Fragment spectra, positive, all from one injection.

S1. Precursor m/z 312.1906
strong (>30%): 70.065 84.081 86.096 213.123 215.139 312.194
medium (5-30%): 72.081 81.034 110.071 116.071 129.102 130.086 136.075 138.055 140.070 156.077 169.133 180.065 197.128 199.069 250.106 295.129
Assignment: C15H26N3O4+; most likely C15H25N3O4 as [M+H]+. No structure assigned. Retention time: 42 s.
Fragment ions: 312.194: C15H26N3O4+ (precursor); 215.139: C10H19N2O3+ (C5H7NO lost); 213.123: C10H17N2O3+ (C5H9NO lost); 197.128: C10H17N2O2+; 180.065: C9H10NO3+; 169.133: C9H17N2O+; 156.077: C6H10N3O2+; 140.070: C7H10NO2+; 138.055: C7H8NO2+; 136.075: C8H10NO+; 129.102: C6H13N2O+; 116.071: C5H10NO2+; 110.071: C5H8N3+; 86.096: C5H12N+; 84.081: C5H10N+; 81.034: C5H5O+; 72.081: C4H10N+; 70.065: C4H8N+

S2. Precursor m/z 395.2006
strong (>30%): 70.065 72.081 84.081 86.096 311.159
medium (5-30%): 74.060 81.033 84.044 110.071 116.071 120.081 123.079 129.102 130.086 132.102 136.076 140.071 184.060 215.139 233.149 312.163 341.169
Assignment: C16H31N2O9+; most likely C16H30N2O9 as [M+H]+. No structure assigned. Retention time: 40 s.
Fragment ions: 341.169: C16H25N2O6+ (3 H2O lost); 311.159: C15H23N2O5+ (CH8O4 lost); 233.149: C10H21N2O4+; 215.139: C10H19N2O3+; 184.060: C8H10NO4+; 140.071: C7H10NO2+; 136.076: C8H10NO+; 132.102: C6H14NO2+; 129.102: C6H13N2O+; 116.071: C5H10NO2+; 86.096: C5H12N+; 84.081: C5H10N+; 84.044: C4H6NO+; 81.033: C5H5O+; 74.060: C3H8NO+; 72.081: C4H10N+; 70.065: C4H8N+

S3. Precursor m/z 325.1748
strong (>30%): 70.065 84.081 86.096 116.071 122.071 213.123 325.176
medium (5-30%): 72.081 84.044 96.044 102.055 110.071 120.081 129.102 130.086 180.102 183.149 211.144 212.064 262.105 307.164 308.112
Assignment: Tentative composition C16H25N2O5+. This ion alone may not settle the call. Retention time: 43 s.
Fragment ions: 325.176: C16H25N2O5+ (precursor); 307.164: C16H23N2O4+ (H2O lost); 262.105: C14H16NO4+ (C2H9NO lost); 213.123: C10H17N2O3+; 211.144: C11H19N2O2+; 183.149: C10H19N2O+; 180.102: C10H14NO2+; 129.102: C6H13N2O+; 116.071: C5H10NO2+; 102.055: C4H8NO2+; 96.044: C5H6NO+; 86.096: C5H12N+; 84.081: C5H10N+; 84.044: C4H6NO+; 72.081: C4H10N+; 70.065: C4H8N+

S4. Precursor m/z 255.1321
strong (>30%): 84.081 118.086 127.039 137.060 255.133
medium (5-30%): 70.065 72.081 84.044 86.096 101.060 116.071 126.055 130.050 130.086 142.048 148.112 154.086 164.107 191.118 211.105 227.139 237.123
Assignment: Tentative composition C12H19N2O4+. Retention time: 39 s.
Fragment ions: 255.133: C12H19N2O4+ (precursor); 237.123: C12H17N2O3+ (H2O lost); 227.139: C11H19N2O3+ (CO lost); 191.118: C11H15N2O+ (CH2O2 + H2O lost); 164.107: C10H14NO+ (C2H5NO3 lost); 154.086: C8H12NO2+; 148.112: C10H14N+; 137.060: C8H9O2+; 130.050: C5H8NO3+; 127.039: C6H7O3+; 126.055: C6H8NO2+; 118.086: C5H12NO2+; 116.071: C5H10NO2+; 101.060: C5H9O2+; 86.096: C5H12N+; 84.081: C5H10N+; 84.044: C4H6NO+; 72.081: C4H10N+; 70.065: C4H8N+

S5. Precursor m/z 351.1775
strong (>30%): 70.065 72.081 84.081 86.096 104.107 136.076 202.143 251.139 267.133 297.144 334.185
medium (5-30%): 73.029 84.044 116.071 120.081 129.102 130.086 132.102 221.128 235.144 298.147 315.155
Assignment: C14H27N2O8+; most likely C14H26N2O8 as [M+H]+. No structure assigned. Likely class: Carboxylic acids and derivatives. Retention time: 43 s.
Chance of each structure for C14H26N2O8 [M+H]+: CC(C)CC(NC(=O)CNCC(=O)C(O)C(O)C(O)CO)C(=O)O (in silico): 0.10; CCC(C)C(NC(=O)CNCC(=O)C(O)C(O)C(O)CO)C(=O)O (in silico): 0.03; something else: 0.87
Fragment ions: 315.155: C14H23N2O6+ (2 H2O lost); 297.144: C14H21N2O5+ (3 H2O lost); 267.133: C13H19N2O4+ (CH8O4 lost); 251.139: C13H19N2O3+; 235.144: C13H19N2O2+; 221.128: C12H17N2O2+; 202.143: C10H20NO3+; 136.076: C8H10NO+; 132.102: C6H14NO2+; 129.102: C6H13N2O+; 116.071: C5H10NO2+; 104.107: C5H14NO+; 86.096: C5H12N+; 84.081: C5H10N+; 84.044: C4H6NO+; 73.029: C3H5O2+; 72.081: C4H10N+; 70.065: C4H8N+

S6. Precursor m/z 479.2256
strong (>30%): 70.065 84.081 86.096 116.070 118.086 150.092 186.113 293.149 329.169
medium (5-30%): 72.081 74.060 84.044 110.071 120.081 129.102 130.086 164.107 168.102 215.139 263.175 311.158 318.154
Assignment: Small ions: 118.086 C5H12NO2+, 116.070 C5H10NO2+, 86.096 C5H12N+, 84.081 C5H10N+, 84.044 C4H6NO+, 74.060 C3H8NO+, 72.081 C4H10N+, 70.065 C4H8N+. Formula candidates: C20H35N2O11+ 0.08. Retention time: 41 s.

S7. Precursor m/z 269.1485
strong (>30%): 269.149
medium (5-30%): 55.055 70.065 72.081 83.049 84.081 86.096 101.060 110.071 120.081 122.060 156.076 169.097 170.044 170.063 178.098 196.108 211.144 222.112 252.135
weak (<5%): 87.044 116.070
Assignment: Formula candidates: C13H21N2O4+ 0.84. Top candidate: [M+H]+ of C13H20N2O4. Assuming C13H21N2O4+: fragments: 222.112 C12H16NO3+, 211.144 C11H19N2O2+, 170.044 C7H8NO4+, 169.097 C8H13N2O2+, 122.060 C7H8NO+, 116.070 C5H10NO2+, 101.060 C5H9O2+, 87.044 C4H7O2+, 86.096 C5H12N+, 84.081 C5H10N+, 83.049 C5H7O+, 72.081 C4H10N+, 70.065 C4H8N+, 55.055 C4H7+. Retention time: 41 s.

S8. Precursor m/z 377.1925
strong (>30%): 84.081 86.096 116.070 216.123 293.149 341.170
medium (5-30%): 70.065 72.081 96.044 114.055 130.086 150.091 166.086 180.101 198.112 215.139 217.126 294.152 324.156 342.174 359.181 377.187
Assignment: C16H29N2O8+; most likely C16H28N2O8 as [M+H]+. No structure assigned. Likely class: Carboxylic acids and derivatives. Retention time: 39 s.
Chance of each structure for C16H28N2O8 [M+H]+: CC(C)C(NCC(=O)C(O)C(O)C(O)CO)C(=O)N1CCCC1C(=O)O (in silico): 0.09; CC(C)C(NCC1(O)OC(CO)C(O)C1O)C(=O)N1CCCC1C(=O)O (in silico): 0.05; something else: 0.86
Fragment ions: 359.181: C16H27N2O7+ (H2O lost); 341.170: C16H25N2O6+ (2 H2O lost); 293.149: C15H21N2O4+ (CH8O4 lost); 216.123: C10H18NO4+; 215.139: C10H19N2O3+; 198.112: C10H16NO3+; 180.101: C10H14NO2+; 166.086: C9H12NO2+; 150.091: C9H12NO+; 116.070: C5H10NO2+; 114.055: C5H8NO2+; 96.044: C5H6NO+; 86.096: C5H12N+; 84.081: C5H10N+; 72.081: C4H10N+; 70.065: C4H8N+

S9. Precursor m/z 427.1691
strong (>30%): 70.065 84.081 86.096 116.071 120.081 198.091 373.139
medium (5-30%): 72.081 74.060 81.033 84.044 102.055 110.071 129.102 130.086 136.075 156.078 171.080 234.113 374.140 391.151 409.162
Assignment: Precursor loses 3 H2O to 373.139. Formula candidates: C19H27N2O9+ 0.63. Top candidate: [M+H]+ of C19H26N2O9. Assuming C19H27N2O9+: fragments: 409.162 C19H25N2O8+, 391.151 C19H23N2O7+, 373.139 C19H21N2O6+, 234.113 C13H16NO3+, 198.091 C13H12NO+, 171.080 C12H11O+, 136.075 C8H10NO+, 129.102 C6H13N2O+, 116.071 C5H10NO2+, 102.055 C4H8NO2+, 86.096 C5H12N+, 84.081 C5H10N+, 84.044 C4H6NO+, 81.033 C5H5O+, 74.060 C3H8NO+, 72.081 C4H10N+, 70.065 C4H8N+. Retention time: 42 s.

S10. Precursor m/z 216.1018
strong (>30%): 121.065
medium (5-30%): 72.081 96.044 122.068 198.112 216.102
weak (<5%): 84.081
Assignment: C13H14NO2+; most likely C13H13NO2 as [M+H]+. No structure assigned. Retention time: 43 s.
Fragment ions: 216.102: C13H14NO2+ (precursor); 121.065: C8H9O+ (C5H5NO lost); 96.044: C5H6NO+; 84.081: C5H10N+

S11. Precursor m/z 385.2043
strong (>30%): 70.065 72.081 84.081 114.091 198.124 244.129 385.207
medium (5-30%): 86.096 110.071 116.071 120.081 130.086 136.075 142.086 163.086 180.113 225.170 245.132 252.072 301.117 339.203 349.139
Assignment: Small ions: 116.071 C5H10NO2+, 86.096 C5H12N+, 84.081 C5H10N+, 72.081 C4H10N+, 70.065 C4H8N+. Retention time: 43 s.

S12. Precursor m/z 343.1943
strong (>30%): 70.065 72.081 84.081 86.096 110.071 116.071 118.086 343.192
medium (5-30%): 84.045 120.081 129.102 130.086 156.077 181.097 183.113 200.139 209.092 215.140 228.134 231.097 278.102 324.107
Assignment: C15H27N4O5+; most likely C15H26N4O5 as [M+H]+. No structure assigned. A better scan would help confirm this. Retention time: 39 s.
Fragment ions: 231.097: C9H15N2O5+; 228.134: C10H18N3O3+; 215.140: C10H19N2O3+; 209.092: C10H13N2O3+; 200.139: C9H18N3O2+; 183.113: C9H15N2O2+; 181.097: C9H13N2O2+; 156.077: C6H10N3O2+; 129.102: C6H13N2O+; 118.086: C5H12NO2+; 116.071: C5H10NO2+; 110.071: C5H8N3+; 86.096: C5H12N+; 84.081: C5H10N+; 84.045: C4H6NO+; 72.081: C4H10N+; 70.065: C4H8N+

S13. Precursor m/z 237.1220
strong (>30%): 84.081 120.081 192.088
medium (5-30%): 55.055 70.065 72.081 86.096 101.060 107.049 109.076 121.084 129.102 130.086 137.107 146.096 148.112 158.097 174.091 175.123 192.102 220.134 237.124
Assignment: C12H17N2O3+; most likely C12H16N2O3 as [M+H]+. No structure assigned. Retention time: 42 s.
Fragment ions: 237.124: C12H17N2O3+ (precursor); 192.102: C11H14NO2+ (CH3NO lost); 175.123: C11H15N2+ (CH2O3 lost); 174.091: C11H12NO+ (CH5NO2 lost); 158.097: C11H12N+ (CH5NO3 lost); 148.112: C10H14N+ (C2H3NO3 lost); 146.096: C10H12N+ (C2H5NO3 lost); 137.107: C8H13N2+; 129.102: C6H13N2O+; 109.076: C6H9N2+; 107.049: C7H7O+; 101.060: C5H9O2+; 86.096: C5H12N+; 84.081: C5H10N+; 72.081: C4H10N+; 70.065: C4H8N+; 55.055: C4H7+

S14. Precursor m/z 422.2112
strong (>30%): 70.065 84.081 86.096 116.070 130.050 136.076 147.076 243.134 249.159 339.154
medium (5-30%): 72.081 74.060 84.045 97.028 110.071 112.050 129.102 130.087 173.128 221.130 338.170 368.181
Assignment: Precursor loses 3 H2O to 368.181. Small ions: 130.050 C5H8NO3+, 116.070 C5H10NO2+, 86.096 C5H12N+, 84.081 C5H10N+, 84.045 C4H6NO+, 74.060 C3H8NO+, 72.081 C4H10N+, 70.065 C4H8N+. Retention time: 42 s.

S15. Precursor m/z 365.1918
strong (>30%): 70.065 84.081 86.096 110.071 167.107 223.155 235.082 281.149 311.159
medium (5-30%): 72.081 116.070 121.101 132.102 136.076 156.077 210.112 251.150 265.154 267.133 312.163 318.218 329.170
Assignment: C15H29N2O8+; most likely C15H28N2O8 as [M+H]+. No structure assigned. A better scan would help confirm this. Retention time: 44 s.
Fragment ions: 329.170: C15H25N2O6+ (2 H2O lost); 311.159: C15H23N2O5+ (3 H2O lost); 281.149: C14H21N2O4+ (CH8O4 lost); 267.133: C13H19N2O4+ (C2H10O4 lost); 265.154: C14H21N2O3+; 251.150: C11H23O6+; 235.082: C9H15O7+; 223.155: C10H23O5+; 167.107: C10H15O2+; 136.076: C8H10NO+; 132.102: C6H14NO2+; 121.101: C9H13+; 116.070: C5H10NO2+; 86.096: C5H12N+; 84.081: C5H10N+; 72.081: C4H10N+; 70.065: C4H8N+

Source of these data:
Organism: Mus musculus
Mass spectrometer: Q Exactive
Preparation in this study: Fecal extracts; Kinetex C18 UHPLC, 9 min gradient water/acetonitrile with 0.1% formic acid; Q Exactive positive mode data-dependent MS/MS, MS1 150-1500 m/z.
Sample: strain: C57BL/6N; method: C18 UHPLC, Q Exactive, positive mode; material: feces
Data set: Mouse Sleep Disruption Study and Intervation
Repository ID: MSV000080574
